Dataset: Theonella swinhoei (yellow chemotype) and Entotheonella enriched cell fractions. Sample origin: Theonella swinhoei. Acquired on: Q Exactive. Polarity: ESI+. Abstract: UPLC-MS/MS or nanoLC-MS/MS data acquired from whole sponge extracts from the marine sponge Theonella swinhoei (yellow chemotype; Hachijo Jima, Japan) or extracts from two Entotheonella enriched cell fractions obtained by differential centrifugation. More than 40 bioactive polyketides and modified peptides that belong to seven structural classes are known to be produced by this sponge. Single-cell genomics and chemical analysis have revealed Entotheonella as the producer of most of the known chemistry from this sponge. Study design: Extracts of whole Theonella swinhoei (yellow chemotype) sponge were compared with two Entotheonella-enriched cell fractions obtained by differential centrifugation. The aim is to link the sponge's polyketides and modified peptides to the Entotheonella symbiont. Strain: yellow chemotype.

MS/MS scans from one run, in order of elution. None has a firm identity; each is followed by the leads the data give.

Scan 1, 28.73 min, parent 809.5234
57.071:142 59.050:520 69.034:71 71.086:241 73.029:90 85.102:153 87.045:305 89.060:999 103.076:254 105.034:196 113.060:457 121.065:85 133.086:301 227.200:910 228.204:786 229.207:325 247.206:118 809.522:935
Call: Ion formula probably C39H78NaO15+. This ion alone may not settle the call.

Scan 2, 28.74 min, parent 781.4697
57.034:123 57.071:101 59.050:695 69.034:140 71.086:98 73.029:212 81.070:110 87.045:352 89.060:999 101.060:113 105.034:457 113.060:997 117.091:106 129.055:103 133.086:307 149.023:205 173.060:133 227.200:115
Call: Tentatively CCCCCCCCCCCC(=O)OCCOCCOCCOCCOCCOCCOCCOCCOCCOCCOCCOCCOC or a related isomer (C37H74O14, [M+K]+). Likely class: Fatty Acyls. This ion alone may not settle the call.

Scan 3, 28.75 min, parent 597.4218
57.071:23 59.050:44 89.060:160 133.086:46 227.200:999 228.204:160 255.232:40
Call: Peaks explained: 227.200 C14H27O2+, 89.060 C4H9O2+, 59.050 C3H7O+. Tentatively CCCCCCCCCCCC(=O)OCCOCCOCCOCCOCCOCCOCCOCCOCCO or a related isomer (C30H60O11, [M+H]+). Likely class: Fatty Acyls.
Structure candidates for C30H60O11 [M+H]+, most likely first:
  0.70 CCCCCCCCCCCC(=O)OCCOCCOCCOCCOCCOCCOCCOCCOCCO
  0.30 none of these

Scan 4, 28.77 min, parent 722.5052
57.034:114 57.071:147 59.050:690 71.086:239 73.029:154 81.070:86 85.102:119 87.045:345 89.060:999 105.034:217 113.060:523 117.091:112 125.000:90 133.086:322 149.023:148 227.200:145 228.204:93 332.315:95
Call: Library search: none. No formula scored well. By mass alone: 89.060 C4H9O2+, 87.045 C4H7O2+, 59.050 C3H7O+.

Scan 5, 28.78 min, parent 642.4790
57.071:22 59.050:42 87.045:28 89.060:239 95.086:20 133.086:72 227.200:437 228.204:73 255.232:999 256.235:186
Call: Fragments: 255.232 C16H31O2+, 227.200 C14H27O2+, 89.060 C4H9O2+, 59.050 C3H7O+. Likely formula C32H64O11 ([M+NH4]+, ion C32H68NO11+).
Structure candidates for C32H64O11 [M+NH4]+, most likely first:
  0.52 CCCCCCCCCCCCCC(=O)OCCOCCOCCOCCOCCOCCOCCOCCOCCO
  0.48 none of these

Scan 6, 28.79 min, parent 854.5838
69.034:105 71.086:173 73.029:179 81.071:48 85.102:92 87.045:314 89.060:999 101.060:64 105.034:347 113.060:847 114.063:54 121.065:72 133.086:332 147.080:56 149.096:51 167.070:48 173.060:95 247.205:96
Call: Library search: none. No formula scored well. By mass alone: 89.060 C4H9O2+, 87.045 C4H7O2+, 73.029 C3H5O2+.

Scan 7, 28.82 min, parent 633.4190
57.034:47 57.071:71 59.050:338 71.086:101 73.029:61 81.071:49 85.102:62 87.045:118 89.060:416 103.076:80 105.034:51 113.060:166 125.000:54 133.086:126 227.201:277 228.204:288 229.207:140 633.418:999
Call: Tentatively CCCCCCCCCCCC(=O)OCCOCCOCCOCCOCCOCCOCCOCCOCCOC or a related isomer (C31H62O11, [M+Na]+). This ion alone may not settle the call.

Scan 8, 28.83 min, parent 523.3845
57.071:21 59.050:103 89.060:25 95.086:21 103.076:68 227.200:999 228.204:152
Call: Main product ions: 227.200 C14H27O2+, 103.076 C5H11O2+, 59.050 C3H7O+. Tentatively CCCCCCCCCCCC(=O)OCCOCCOCCOCCOCCOCCOCCOC or a related isomer (C27H54O9, [M+H]+).
Structure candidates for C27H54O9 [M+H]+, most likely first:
  0.39 CCCCCCCCCCCC(=O)OCCOCCOCCOCCOCCOCCOCCOC
  0.61 none of these
